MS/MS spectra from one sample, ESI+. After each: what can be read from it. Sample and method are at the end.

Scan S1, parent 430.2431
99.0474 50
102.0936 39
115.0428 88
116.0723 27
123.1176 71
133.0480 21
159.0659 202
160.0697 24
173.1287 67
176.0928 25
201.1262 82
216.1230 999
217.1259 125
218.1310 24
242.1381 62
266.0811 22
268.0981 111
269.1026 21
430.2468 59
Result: [M+H]+ of C21H35NO8, probably COC(=O)CCC(=O)OCCN1C(C)(C)CC(OC(=O)CCC(=O)OC)CC1(C)C. RT = 192 s.
Peak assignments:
- m/z 123.1176 C9H15+
- m/z 159.0659 C7H11O4+ (piece *CCOC(=O)CCC(=O)OC)
- m/z 216.1230 C10H18NO4+
- m/z 242.1381 C12H20NO4+
- m/z 430.2468 C21H36NO8+ (precursor)
Candidates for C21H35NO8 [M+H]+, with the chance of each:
- COC(=O)CCC(=O)OCCN1C(C)(C)CC(OC(=O)CCC(=O)OC)CC1(C)C, p=0.75
- not listed, p=0.25

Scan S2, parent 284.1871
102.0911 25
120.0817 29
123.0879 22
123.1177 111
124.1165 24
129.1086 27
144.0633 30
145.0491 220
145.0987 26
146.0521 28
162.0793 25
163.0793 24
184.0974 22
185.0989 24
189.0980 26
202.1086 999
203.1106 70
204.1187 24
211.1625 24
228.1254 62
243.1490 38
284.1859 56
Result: By mass alone: 123.1177 C9H15+. Tentative formulas, best first: C15H26NO4+ (score 0.21, explains 57%). RT = 177 s

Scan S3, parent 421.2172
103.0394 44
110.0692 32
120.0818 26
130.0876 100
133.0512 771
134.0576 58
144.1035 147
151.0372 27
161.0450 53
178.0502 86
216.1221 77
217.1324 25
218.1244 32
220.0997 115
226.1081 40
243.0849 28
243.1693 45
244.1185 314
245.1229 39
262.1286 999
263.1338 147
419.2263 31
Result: By mass alone: 144.1035 C7H14NO2+, 130.0876 C6H12NO2+. RT = 169 s

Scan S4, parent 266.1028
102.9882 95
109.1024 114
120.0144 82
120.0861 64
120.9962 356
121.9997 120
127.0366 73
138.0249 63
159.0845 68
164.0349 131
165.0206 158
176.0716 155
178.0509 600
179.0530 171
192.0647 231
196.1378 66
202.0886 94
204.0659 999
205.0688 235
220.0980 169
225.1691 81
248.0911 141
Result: Best ion formula, uncertain: C13H16NO5+. RT = 162 s.
Peak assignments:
- m/z 109.1024 C8H13+
- m/z 164.0349 C8H6NO3+
- m/z 176.0716 C10H10NO2+
- m/z 178.0509 C9H8NO3+
- m/z 204.0659 C11H10NO3+
- m/z 220.0980 C12H14NO3+
- m/z 248.0911 C13H14NO4+
Candidates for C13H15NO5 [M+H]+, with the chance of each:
- Meyeroguilline A, O=C(O)CCCCN1Cc2c(O)cc(O)cc2C1=O, p=0.37
- not listed, p=0.63

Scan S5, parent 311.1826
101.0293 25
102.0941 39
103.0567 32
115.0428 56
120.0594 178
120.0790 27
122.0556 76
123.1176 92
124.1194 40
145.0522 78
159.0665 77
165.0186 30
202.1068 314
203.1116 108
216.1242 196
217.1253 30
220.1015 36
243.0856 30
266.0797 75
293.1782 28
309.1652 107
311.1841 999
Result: By mass alone: 123.1176 C9H15+. RT = 199 s

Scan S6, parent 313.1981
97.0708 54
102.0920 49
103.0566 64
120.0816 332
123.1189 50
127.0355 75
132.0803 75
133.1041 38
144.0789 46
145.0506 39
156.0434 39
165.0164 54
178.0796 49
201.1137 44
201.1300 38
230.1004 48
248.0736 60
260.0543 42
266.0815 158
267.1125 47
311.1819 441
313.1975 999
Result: By mass alone: 102.0920 C5H12NO+. RT = 179 s

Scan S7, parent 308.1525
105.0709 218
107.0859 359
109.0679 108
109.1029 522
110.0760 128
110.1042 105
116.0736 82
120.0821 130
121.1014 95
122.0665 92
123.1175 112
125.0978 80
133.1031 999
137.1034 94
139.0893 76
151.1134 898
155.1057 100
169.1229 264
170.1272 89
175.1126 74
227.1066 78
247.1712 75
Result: By mass alone: 151.1134 C10H15O+, 123.1175 C9H15+, 121.1014 C9H13+, 120.0821 C8H10N+, 107.0859 C8H11+, 105.0709 C8H9+. RT = 159 s

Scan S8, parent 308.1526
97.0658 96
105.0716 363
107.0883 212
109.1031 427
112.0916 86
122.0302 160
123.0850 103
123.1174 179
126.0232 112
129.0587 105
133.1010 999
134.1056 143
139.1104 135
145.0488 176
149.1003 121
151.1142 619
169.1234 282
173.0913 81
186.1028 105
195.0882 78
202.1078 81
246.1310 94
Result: By mass alone: 169.1234 C10H17O2+, 133.1010 C10H13+, 123.1174 C9H15+, 97.0658 C6H9O+. RT = 161 s

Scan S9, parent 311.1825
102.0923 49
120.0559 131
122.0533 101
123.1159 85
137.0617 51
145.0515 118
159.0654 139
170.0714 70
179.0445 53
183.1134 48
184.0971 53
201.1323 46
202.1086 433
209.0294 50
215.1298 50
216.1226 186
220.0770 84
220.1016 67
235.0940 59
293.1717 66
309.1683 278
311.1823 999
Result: By mass alone: 102.0923 C5H12NO+. RT = 197 s

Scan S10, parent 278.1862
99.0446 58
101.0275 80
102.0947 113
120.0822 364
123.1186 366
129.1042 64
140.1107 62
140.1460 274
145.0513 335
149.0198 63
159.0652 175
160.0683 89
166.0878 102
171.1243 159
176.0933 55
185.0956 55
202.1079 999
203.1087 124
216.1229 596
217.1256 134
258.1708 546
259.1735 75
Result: By mass alone: 166.0878 C9H12NO2+, 120.0822 C8H10N+. RT = 177 s

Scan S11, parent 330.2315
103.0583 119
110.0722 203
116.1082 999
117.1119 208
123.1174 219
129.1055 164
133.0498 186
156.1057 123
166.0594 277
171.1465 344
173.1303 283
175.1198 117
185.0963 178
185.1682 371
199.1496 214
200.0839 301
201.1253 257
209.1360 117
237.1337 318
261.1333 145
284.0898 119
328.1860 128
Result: By mass alone: 123.1174 C9H15+, 116.1082 C6H14NO+. RT = 165 s

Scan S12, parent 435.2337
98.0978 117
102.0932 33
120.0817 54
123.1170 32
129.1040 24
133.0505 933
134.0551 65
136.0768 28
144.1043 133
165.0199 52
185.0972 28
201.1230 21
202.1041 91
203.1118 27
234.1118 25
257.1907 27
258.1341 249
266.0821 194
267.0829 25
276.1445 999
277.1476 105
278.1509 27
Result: By mass alone: 120.0817 C8H10N+, 98.0978 C6H12N+. RT = 183 s

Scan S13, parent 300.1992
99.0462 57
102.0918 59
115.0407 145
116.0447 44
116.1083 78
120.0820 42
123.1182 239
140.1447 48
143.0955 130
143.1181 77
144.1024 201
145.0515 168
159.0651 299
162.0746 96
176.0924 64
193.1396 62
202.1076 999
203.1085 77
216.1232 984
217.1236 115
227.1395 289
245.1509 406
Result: By mass alone: 123.1182 C9H15+, 116.1083 C6H14NO+. RT = 166 s

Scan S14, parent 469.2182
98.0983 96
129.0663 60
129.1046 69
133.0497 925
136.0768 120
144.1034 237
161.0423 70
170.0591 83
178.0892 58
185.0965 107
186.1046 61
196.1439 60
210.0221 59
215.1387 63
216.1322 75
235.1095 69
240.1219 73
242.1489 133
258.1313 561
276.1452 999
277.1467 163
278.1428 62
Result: By mass alone: 144.1034 C7H14NO2+, 136.0768 C8H10NO+. RT = 192 s

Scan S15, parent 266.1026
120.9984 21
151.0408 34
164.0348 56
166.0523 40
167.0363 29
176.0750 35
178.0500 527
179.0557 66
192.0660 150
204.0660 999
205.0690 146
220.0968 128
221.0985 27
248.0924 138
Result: [M+H]+ of C13H15NO5; best candidate, uncertain: Meyeroguilline A, O=C(O)CCCCN1Cc2c(O)cc(O)cc2C1=O. RT = 161 s.
Peak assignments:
- m/z 164.0348 C8H6NO3+
- m/z 178.0500 C9H8NO3+
- m/z 192.0660 C10H10NO3+
- m/z 204.0660 C11H10NO3+
- m/z 220.0968 C12H14NO3+
- m/z 248.0924 C13H14NO4+
Candidates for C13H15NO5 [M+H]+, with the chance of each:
- Meyeroguilline A, O=C(O)CCCCN1Cc2c(O)cc(O)cc2C1=O, p=0.67
- not listed, p=0.33

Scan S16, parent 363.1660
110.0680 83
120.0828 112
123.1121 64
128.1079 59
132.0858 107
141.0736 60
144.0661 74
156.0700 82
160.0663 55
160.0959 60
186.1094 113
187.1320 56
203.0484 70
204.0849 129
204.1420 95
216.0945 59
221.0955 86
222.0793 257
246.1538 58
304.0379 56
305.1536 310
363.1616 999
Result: By mass alone: 144.0661 C6H10NO3+, 128.1079 C7H14NO+. RT = 148 s

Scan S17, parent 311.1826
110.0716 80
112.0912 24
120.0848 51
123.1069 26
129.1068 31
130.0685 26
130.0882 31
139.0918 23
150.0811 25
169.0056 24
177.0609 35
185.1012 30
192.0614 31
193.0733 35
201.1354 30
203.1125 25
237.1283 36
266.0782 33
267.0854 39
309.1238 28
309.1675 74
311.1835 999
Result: Unassigned. RT = 189 s

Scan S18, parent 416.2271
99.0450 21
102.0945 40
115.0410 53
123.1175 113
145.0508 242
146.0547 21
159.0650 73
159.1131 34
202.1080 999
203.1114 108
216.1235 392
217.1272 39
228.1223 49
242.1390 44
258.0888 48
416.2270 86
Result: Likely formula C20H33NO8 ([M+H]+, ion C20H34NO8+). A better scan would help confirm this. RT = 171 s.
Peak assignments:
- m/z 123.1175 C9H15+
- m/z 145.0508 C6H9O4+
- m/z 159.0650 C7H11O4+
- m/z 202.1080 C9H16NO4+
- m/z 216.1235 C10H18NO4+
- m/z 228.1223 C11H18NO4+
- m/z 242.1390 C12H20NO4+
- m/z 416.2270 C20H34NO8+ (precursor)
Candidates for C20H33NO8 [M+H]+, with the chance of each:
- COC(=O)CCC(=O)OCCN1C(C)(C)CC(OC(=O)CCC(=O)O)CC1(C)C (in silico), p=0.16
- not listed, p=0.84

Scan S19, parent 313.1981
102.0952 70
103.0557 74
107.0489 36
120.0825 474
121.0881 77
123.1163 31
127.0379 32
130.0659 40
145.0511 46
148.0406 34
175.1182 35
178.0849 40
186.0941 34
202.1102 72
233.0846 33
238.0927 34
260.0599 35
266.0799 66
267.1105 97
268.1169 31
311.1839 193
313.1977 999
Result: Unassigned. RT = 181 s

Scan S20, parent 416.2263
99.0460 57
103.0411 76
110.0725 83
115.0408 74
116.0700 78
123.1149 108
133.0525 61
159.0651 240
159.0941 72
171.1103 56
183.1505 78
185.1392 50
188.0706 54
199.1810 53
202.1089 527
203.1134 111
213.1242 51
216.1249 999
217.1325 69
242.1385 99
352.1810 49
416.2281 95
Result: Likely formula C20H33NO8 ([M+H]+, ion C20H34NO8+). A better scan would help confirm this. RT = 165 s.
Peak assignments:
- m/z 116.0700 C5H10NO2+
- m/z 159.0651 C7H11O4+
- m/z 188.0706 C11H10NO2+
- m/z 202.1089 C9H16NO4+
- m/z 216.1249 C10H18NO4+
- m/z 242.1385 C12H20NO4+
- m/z 416.2281 C20H34NO8+ (precursor)
Candidates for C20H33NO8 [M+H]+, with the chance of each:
- COC(=O)CCC(=O)OCCN1C(C)(C)CC(OC(=O)CCC(=O)O)CC1(C)C (in silico), p=0.16
- not listed, p=0.84

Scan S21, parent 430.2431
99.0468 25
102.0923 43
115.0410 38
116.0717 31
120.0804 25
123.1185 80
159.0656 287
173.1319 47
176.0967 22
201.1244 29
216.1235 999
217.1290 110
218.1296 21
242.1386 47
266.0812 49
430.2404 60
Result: [M+H]+ of C21H35NO8, probably COC(=O)CCC(=O)OCCN1C(C)(C)CC(OC(=O)CCC(=O)OC)CC1(C)C. Class: Carboxylic acids and derivatives. RT = 189 s.
Peak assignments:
- m/z 102.0923 C5H12NO+
- m/z 159.0656 C7H11O4+ (piece *CCOC(=O)CCC(=O)OC)
- m/z 216.1235 C10H18NO4+
- m/z 242.1386 C12H20NO4+
- m/z 430.2404 C21H36NO8+ (precursor)
Candidates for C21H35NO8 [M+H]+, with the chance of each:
- COC(=O)CCC(=O)OCCN1C(C)(C)CC(OC(=O)CCC(=O)OC)CC1(C)C, p=0.76
- not listed, p=0.24

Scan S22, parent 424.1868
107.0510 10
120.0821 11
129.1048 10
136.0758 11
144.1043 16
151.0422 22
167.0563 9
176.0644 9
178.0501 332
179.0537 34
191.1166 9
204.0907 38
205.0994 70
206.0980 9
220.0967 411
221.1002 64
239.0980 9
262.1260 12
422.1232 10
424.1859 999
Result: Likely formula C23H25N3O5 ([M+H]+, ion C23H26N3O5+). RT = 174 s.
Peak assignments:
- m/z 178.0501 C9H8NO3+
- m/z 220.0967 C12H14NO3+
- m/z 424.1859 C23H26N3O5+ (precursor)

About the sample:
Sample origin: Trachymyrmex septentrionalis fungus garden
MS platform: maXis
Method: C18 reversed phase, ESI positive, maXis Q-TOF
Extract: dichloromethane:methanol 2:1
Material: fungus garden
Dataset: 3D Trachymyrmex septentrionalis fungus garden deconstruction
